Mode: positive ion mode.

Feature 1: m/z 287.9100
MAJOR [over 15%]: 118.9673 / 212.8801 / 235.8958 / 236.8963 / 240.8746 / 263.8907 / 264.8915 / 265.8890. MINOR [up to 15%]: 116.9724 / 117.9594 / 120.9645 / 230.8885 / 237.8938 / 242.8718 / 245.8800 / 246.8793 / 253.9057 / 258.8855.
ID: Likely inorganic or metal-containing ion. Confidence 0.80. Retention 6.6 min.

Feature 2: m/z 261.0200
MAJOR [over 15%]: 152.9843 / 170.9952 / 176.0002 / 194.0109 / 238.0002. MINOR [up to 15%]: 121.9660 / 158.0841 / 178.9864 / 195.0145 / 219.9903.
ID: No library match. Tentative formulas, best first: C8H9N2O6S+ 0.09. Retention 6.6 min.

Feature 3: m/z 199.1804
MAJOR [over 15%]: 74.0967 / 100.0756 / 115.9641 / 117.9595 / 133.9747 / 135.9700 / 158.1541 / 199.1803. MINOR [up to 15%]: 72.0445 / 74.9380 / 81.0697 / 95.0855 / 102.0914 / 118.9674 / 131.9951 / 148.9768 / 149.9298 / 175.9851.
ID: Likely formula C11H22N2O ([M+H]+, ion C11H23N2O+). Some main peaks are unassigned, so the spectrum may be mixed. Retention 6.6 min.

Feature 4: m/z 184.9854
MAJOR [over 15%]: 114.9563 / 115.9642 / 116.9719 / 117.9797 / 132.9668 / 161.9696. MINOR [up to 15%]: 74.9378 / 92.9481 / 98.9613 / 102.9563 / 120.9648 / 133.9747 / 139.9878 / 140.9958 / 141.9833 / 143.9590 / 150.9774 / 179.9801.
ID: Likely inorganic or metal-containing ion. Confidence 0.80. Retention 6.6 min.

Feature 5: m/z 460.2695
MAJOR [over 15%]: 119.0855 / 135.0804. MINOR [up to 15%]: 69.0339 / 73.0285 / 89.0598 / 91.0540 / 107.0854 / 120.0890 / 129.0547 / 133.0642 / 133.0852 / 136.0837 / 281.1369 / 415.2119.
ID: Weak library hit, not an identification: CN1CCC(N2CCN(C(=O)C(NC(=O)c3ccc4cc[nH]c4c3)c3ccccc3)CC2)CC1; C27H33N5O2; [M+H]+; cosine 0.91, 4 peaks. No confident formula. Retention 6.6 min.

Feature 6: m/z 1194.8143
MAJOR [over 15%]: 107.0492 [C7H7O+ hydroxybenzyl] / 163.1116 [C11H15O+] / 219.1746 [C15H23O+]. MINOR [up to 15%]: 62.0619 / 83.0493 [C5H7O+] / 149.0599 [C9H9O2+] / 224.9767 / 258.0465 [C6H12NO10+] / 259.0710 / 259.1681 [C17H23O2+] / 260.1717 / 563.2287 / 710.0257 / 753.3620 [C45H53O10+].
ID: [M+NH4]+ of C73H108O12, probably Antioxidant 1010, CC(C)(C)c1cc(CCC(=O)OCC(COC(=O)CCc2cc(C(C)(C)C)c(O)c(C(C)(C)C)c2)(COC(=O)CCc2cc(C(C)(C)C)c(O)c(C(C)(C)C)c2)COC(=O)CCc2cc(C(C)(C)C)c(O)c(C(C)(C)C)c2)cc(C(C)(C)C)c1O. Confidence 0.88. Retention 6.7 min.
Ranked candidates for C73H108O12 [M+NH4]+: Antioxidant 1010, CC(C)(C)c1cc(CCC(=O)OCC(COC(=O)CCc2cc(C(C)(C)C)c(O)c(C(C)(C)C)c2)(COC(=O)CCc2cc(C(C)(C)C)c(O)c(C(C)(C)C)c2)COC(=O)CCc2cc(C(C)(C)C)c(O)c(C(C)(C)C)c2)cc(C(C)(C)C)c1O: 88% | something else: 12%

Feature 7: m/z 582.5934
MAJOR [over 15%]: 281.2943 [C18H37N2+] / 282.2780 [C18H36NO+] / 283.2819 / 299.3049 [C18H39N2O+] / 537.5380 [C34H69N2O2+]. MINOR [up to 15%]: 56.0123 / 73.0286 / 89.0600 / 150.9131 / 178.0047 / 280.2638 / 310.3086 [C20H40NO+] / 424.2858 / 463.7570 / 538.5347 [C33H68N3O2+].
ID: Tentative composition C36H76N3O2+. Confidence 0.58. Retention 6.7 min.
Ranked candidates for C36H72N2O2 [M+NH4]+: N-[2-(hexadecanoylamino)ethyl]octadecanamide, CCCCCCCCCCCCCCCCCC(=O)NCCNC(=O)CCCCCCCCCCCCCCC: 16% | something else: 84%

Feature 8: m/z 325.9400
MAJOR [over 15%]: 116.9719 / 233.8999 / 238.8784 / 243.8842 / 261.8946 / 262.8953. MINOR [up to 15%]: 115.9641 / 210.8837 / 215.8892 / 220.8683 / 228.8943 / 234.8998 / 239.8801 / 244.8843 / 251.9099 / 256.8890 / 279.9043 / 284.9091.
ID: Likely inorganic or metal-containing ion. Confidence 0.80. Retention 6.7 min.

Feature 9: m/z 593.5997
MAJOR [over 15%]: 309.3259 [C20H41N2+] / 310.3089 [C20H40NO+] / 311.3135 / 327.3370 [C20H43N2O+]. MINOR [up to 15%]: 52.0153 / 71.0604 [C3H7N2+] / 184.9916 / 308.7043 / 308.7383 / 327.3032 / 450.0289 / 544.7910 / 593.6030 [C38H77N2O2+ (precursor)].
ID: Likely CCCCCCCCCCCCCCCCCC(=O)NCCNC(=O)CCCCCCCCCCCCCCCCC or a close isomer (C38H76N2O2, [M+H]+). Confidence 0.75. Retention 6.8 min.
Ranked candidates for C38H76N2O2 [M+H]+: CCCCCCCCCCCCCCCCCC(=O)NCCNC(=O)CCCCCCCCCCCCCCCCC: 75% | something else: 25%

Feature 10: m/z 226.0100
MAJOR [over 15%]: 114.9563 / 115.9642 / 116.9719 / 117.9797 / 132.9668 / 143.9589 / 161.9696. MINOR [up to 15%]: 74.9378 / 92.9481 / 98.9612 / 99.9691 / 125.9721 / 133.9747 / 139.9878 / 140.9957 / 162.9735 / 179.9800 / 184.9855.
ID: Likely inorganic or metal-containing ion. Confidence 0.80. Retention 6.8 min.

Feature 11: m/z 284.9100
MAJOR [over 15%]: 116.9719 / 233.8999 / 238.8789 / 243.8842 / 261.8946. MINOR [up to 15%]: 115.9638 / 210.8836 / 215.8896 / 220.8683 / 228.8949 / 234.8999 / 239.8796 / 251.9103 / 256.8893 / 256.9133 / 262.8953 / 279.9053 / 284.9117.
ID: Likely inorganic or metal-containing ion. Confidence 0.80. Retention 6.8 min.

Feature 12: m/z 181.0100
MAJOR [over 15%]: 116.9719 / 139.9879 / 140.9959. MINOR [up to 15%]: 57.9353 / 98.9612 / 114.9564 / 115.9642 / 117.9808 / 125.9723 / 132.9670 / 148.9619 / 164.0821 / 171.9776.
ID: Likely inorganic or metal-containing ion. Confidence 0.80. Retention 6.8 min.

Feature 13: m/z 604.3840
MAJOR [over 15%]: 87.0441 [C4H7O2+] / 177.1275 [C12H17O+] / 207.1018 [C12H15O3+] / 263.1639 [C16H23O3+]. MINOR [up to 15%]: 57.0339 / 59.0497 [C3H7O+] / 121.0647 [C8H9O+] / 163.0754 [C10H11O2+] / 178.1307 / 208.1050 / 217.1228 / 218.1258 / 219.1380 [C14H19O2+] / 263.1918 / 264.1681 / 301.9855 / 414.1778 / 475.2337.
ID: [M+NH4]+ of C34H50O8, probably Cc1cc(CCC(=O)OCCOCCOCCOC(=O)CCc2cc(C)c(O)c(C(C)(C)C)c2)cc(C(C)(C)C)c1O. Confidence 0.85. Retention 6.9 min.
Ranked candidates for C34H50O8 [M+NH4]+: Cc1cc(CCC(=O)OCCOCCOCCOC(=O)CCc2cc(C)c(O)c(C(C)(C)C)c2)cc(C(C)(C)C)c1O: 85% | something else: 15%

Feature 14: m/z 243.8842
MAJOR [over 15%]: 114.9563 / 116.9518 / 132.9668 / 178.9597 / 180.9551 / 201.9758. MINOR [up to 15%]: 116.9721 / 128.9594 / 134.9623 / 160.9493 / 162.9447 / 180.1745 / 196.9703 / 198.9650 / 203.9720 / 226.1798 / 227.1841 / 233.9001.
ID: Likely inorganic or metal-containing ion. Confidence 0.80. Retention 6.9 min.

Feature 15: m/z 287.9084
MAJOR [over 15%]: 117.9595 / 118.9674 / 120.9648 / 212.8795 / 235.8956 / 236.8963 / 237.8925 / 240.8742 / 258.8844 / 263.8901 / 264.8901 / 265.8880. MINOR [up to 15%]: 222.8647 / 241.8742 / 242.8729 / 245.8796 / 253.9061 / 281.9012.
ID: Likely inorganic or metal-containing ion. Confidence 0.80. Retention 6.9 min.

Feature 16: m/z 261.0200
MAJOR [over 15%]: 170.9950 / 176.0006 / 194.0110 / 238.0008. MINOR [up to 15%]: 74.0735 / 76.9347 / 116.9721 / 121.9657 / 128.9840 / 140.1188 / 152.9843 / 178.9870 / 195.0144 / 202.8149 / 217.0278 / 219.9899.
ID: Probably not a sample metabolite as such: iron adduct ion, FeC12H13O3+. This scan alone may not settle the call. Confidence 0.71. Retention 6.9 min.

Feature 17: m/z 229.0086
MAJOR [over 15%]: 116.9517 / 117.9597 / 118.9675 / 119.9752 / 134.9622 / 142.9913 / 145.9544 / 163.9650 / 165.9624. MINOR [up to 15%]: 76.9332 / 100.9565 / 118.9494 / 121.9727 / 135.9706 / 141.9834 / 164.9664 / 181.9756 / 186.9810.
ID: Likely inorganic or metal-containing ion. Confidence 0.80. Retention 7.0 min.

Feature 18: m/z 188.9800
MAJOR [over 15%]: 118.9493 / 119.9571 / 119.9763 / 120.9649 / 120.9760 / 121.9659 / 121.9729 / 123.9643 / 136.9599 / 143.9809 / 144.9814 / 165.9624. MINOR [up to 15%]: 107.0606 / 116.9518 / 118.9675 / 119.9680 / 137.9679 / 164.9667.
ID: Likely inorganic or metal-containing ion. Confidence 0.80. Retention 7.0 min.

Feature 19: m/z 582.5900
MAJOR [over 15%]: 281.2945 [C18H37N2+] / 282.2783 [C18H36NO+] / 283.2816 / 299.3051 [C18H39N2O+] / 537.5352 [C34H69N2O2+]. MINOR [up to 15%]: 53.0522 / 59.0799 / 87.0227 / 89.0595 / 90.0278 / 90.8881 / 173.8113 / 300.3082 / 538.5380.
ID: Tentative composition C36H76N3O2+. Confidence 0.58. Retention 7.0 min.
Ranked candidates for C36H72N2O2 [M+NH4]+: N-[2-(hexadecanoylamino)ethyl]octadecanamide, CCCCCCCCCCCCCCCCCC(=O)NCCNC(=O)CCCCCCCCCCCCCCC: 16% | something else: 84%

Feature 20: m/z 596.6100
MAJOR [over 15%]: 281.2946 [C18H37N2+] / 282.2782 [C18H36NO+] / 299.3064 [C18H39N2O+] / 309.3264 [C20H41N2+] / 310.3084 [C20H40NO+] / 311.3130 / 327.3353 [C20H43N2O+] / 565.5650 [C36H73N2O2+]. MINOR [up to 15%]: 60.9120 / 89.0598 / 222.7460 / 250.2284 [C15H28N3+] / 283.2827 / 305.9522 / 312.3160 / 347.1071 / 445.9389 / 566.5673.
ID: Tentatively N-[2-(heptadecanoylamino)ethyl]octadecanamide, CCCCCCCCCCCCCCCCCC(=O)NCCNC(=O)CCCCCCCCCCCCCCCC or a related isomer (C37H74N2O2, [M+NH4]+). Confidence 0.50. Retention 7.0 min.
Ranked candidates for C37H74N2O2 [M+NH4]+: N-[2-(heptadecanoylamino)ethyl]octadecanamide, CCCCCCCCCCCCCCCCCC(=O)NCCNC(=O)CCCCCCCCCCCCCCCC: 50% | something else: 50%

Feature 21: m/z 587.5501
MAJOR [over 15%]: 283.2628 [C18H35O2+] / 587.5465 [C36H72N2NaO2+ (precursor)]. MINOR [up to 15%]: 267.8377 / 313.6696 / 503.2888 / 532.2992.
ID: Tentatively N-[2-(hexadecanoylamino)ethyl]octadecanamide, CCCCCCCCCCCCCCCCCC(=O)NCCNC(=O)CCCCCCCCCCCCCCC or a related isomer (C36H72N2O2, [M+Na]+). This ion alone may not settle the call. Confidence 0.69. Retention 7.0 min.

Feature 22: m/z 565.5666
MAJOR [over 15%]: 281.2947 [C18H37N2+] / 282.2781 [C18H36NO+] / 283.2820 / 299.3050 [C18H39N2O+] / 309.3258 [C20H41N2+] / 310.3091 [C20H40NO+] / 311.3130 / 327.3367 [C20H43N2O+]. MINOR [up to 15%]: 61.0765 / 300.3084 / 328.3399 / 547.5530 / 565.5665 [C36H73N2O2+ (precursor)].
ID: Likely N-[2-(hexadecanoylamino)ethyl]octadecanamide, CCCCCCCCCCCCCCCCCC(=O)NCCNC(=O)CCCCCCCCCCCCCCC or a close isomer (C36H72N2O2, [M+H]+). Confidence 0.73. Retention 7.0 min.
Ranked candidates for C36H72N2O2 [M+H]+: N-[2-(hexadecanoylamino)ethyl]octadecanamide, CCCCCCCCCCCCCCCCCC(=O)NCCNC(=O)CCCCCCCCCCCCCCC: 73% | something else: 27%

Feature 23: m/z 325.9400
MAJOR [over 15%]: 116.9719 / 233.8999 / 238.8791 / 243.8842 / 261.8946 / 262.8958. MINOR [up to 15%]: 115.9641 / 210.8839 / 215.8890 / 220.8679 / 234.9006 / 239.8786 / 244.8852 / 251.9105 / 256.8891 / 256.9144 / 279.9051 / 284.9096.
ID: Likely inorganic or metal-containing ion. Confidence 0.80. Retention 7.0 min.

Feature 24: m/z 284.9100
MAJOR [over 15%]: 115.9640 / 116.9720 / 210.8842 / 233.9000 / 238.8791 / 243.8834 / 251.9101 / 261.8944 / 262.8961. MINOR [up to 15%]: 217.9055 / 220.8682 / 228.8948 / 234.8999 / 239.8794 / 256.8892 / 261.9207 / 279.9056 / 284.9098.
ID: Likely inorganic or metal-containing ion. Confidence 0.80. Retention 7.1 min.

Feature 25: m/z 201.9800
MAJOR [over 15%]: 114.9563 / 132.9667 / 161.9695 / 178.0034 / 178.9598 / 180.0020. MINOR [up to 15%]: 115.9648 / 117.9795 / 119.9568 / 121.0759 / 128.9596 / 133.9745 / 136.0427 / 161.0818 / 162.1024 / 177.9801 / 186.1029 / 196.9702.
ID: Likely inorganic or metal-containing ion. Confidence 0.80. Retention 7.2 min.

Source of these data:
Mass spectrometer: Q Exactive
Sample metadata: run type: blank
Dataset: ONR RatStudy
Tags: Sleep Deprivation
